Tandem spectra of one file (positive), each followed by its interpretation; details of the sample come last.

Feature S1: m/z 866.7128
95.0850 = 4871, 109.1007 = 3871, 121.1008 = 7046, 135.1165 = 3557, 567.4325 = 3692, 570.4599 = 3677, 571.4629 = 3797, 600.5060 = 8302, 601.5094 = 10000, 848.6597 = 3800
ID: Tentative composition C55H94NO6+. What was isolated is the M+2 isotope of that ion. Confidence 0.73. Retention 26.0 min.

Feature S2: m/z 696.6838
252.2681 = 432 C17H34N+, 264.2678 = 3542 C18H34N+, 265.2517 = 1157 C18H33O+, 282.2784 = 5229 C18H36NO+, 300.2888 = 5449 C18H38NO2+, 318.2993 = 2046 C18H40NO3+, 328.3202 = 386, 396.4186 = 1575 C26H54NO+, 660.6643 = 2136 C44H86NO2+ (loss of 2 H2O), 678.6746 = 10000 C44H88NO3+ (loss of H2O)
ID: Tentatively the lipid Cer 44:0;O3 (C44H89NO4, [M+H]+). Confidence 0.67. Retention 26.0 min.

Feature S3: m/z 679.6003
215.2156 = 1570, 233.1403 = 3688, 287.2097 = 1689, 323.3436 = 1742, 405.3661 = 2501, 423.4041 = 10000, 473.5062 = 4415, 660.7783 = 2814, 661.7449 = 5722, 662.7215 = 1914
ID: Tentative composition C46H79O3+. This scan alone may not settle the call. Retention 26.1 min.

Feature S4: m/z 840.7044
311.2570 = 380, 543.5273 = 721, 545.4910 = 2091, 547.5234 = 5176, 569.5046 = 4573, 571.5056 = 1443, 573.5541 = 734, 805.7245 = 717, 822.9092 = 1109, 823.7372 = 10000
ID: Tentative composition C53H94NO6+. This scan alone may not settle the call. Retention 26.1 min.

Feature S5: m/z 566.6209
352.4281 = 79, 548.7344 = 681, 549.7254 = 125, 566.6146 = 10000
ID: Reads as inorganic or metal-containing ion. Confidence 0.80. Retention 26.1 min.

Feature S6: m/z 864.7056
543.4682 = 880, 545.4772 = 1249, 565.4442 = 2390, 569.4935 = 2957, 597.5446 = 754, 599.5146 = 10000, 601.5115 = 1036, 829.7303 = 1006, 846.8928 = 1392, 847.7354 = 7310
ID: Tentative composition C55H94NO6+. Retention 26.1 min.

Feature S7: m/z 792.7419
362.3774 = 1111 C25H48N+, 374.3773 = 5562 C26H48N+, 375.3612 = 909 C26H47O+, 378.3719 = 843 C25H48NO+, 392.3878 = 9438 C26H50NO+, 410.3980 = 5010 C26H52NO2+, 424.3777 = 783 C26H50NO3+, 738.7102 = 713 C50H92NO2+ (loss of 3 H2O), 756.7202 = 4246 C50H94NO3+ (loss of 2 H2O), 774.7312 = 10000 C50H96NO4+ (loss of H2O)
ID: Tentatively the lipid Cer 50:2;O4 (C50H97NO5, [M+H]+). Confidence 0.69. Retention 26.1 min.

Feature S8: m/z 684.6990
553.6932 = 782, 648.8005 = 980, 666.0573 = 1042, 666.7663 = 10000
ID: Reads as inorganic or metal-containing ion. Confidence 0.65. Retention 26.2 min.

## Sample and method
Source given for the study: soil microbial community
Acquired on: LTQ Orbitrap Velos Pro
Method: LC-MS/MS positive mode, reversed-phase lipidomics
Time: 180 min after wet-up
Treatment: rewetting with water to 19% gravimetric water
Material: arid grassland soil
Study: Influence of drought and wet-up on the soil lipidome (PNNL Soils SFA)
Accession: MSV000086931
